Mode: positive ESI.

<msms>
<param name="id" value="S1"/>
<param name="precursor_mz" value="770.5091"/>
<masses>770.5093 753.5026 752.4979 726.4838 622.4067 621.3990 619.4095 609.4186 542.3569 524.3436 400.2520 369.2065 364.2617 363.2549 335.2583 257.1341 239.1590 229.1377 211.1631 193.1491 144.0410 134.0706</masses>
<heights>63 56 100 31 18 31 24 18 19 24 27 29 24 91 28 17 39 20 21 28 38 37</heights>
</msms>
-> Precursor loses H2O to 752.4979. By mass alone: 134.0706 C7H8N3+. Retention time: 2.7 min.

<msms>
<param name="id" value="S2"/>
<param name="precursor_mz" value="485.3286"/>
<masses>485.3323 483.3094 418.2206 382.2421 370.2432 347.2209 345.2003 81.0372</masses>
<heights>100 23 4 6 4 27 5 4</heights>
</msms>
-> Tentative formulas, best first: C30H45O5+ 0.08. Retention time: 3.8 min.

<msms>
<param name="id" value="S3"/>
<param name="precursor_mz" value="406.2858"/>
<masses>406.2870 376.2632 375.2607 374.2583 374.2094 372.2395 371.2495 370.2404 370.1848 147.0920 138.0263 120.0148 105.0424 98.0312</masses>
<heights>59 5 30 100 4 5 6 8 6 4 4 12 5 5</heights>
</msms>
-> Precursor loses CH4O to 374.2583. Ion C26H36N3O+, likely [M+H]+ of C26H35N3O; structure open. Retention time: 3.8 min.

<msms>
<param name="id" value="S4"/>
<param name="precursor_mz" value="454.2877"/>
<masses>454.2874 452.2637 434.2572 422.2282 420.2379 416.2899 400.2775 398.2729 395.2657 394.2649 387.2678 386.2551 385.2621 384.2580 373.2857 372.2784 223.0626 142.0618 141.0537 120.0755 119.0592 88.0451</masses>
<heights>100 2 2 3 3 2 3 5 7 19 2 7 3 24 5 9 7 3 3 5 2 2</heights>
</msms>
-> Precursor loses C2H4O2 to 394.2649. Retention time: 4.0 min.

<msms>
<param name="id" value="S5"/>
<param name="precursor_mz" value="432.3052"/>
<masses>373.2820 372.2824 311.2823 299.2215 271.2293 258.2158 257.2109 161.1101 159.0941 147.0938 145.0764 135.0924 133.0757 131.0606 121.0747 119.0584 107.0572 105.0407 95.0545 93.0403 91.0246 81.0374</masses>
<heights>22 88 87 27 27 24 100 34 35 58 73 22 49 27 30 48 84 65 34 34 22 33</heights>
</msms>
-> Precursor loses C2H4O2 to 372.2824. By mass alone: 145.0764 C9H9N2+, 133.0757 C8H9N2+, 131.0606 C8H7N2+. Retention time: 4.0 min.

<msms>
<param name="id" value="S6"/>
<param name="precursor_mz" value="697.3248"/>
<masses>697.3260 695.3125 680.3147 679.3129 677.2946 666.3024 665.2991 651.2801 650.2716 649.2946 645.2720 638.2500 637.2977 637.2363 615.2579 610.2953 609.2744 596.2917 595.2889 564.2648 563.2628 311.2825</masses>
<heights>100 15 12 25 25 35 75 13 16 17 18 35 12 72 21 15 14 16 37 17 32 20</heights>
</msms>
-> Precursor loses H2O to 679.3129, CH4O to 665.2991, C2H6O to 651.2801, C3H9N to 638.2500. Retention time: 5.4 min.

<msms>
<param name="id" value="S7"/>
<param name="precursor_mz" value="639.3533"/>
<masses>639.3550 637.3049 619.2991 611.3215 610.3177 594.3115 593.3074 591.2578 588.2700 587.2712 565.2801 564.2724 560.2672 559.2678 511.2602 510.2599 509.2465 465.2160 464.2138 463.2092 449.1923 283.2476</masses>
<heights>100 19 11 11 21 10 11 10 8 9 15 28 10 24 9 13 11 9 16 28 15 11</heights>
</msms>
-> Precursor loses C2H4 to 611.3215. Retention time: 6.3 min.

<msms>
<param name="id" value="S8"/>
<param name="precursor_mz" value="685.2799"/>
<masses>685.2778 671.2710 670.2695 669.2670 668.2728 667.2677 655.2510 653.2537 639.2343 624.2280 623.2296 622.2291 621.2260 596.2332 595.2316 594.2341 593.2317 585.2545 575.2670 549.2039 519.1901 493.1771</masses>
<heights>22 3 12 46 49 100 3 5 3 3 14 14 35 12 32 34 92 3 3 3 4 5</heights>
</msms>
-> Precursor loses H2O to 667.2677. Retention time: 6.6 min.

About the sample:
Sample origin: Moorena bouillonii
MS platform: impact HD
Material: cyanobacterial biomass
Latitude and longitude as deposited: 5.43 S, 150.10 E
Shrimp association: shrimp
Extract: dichloromethane-methanol (2:1)
Setting: Papua New Guinea
Project: Moorena bouillonii extracts
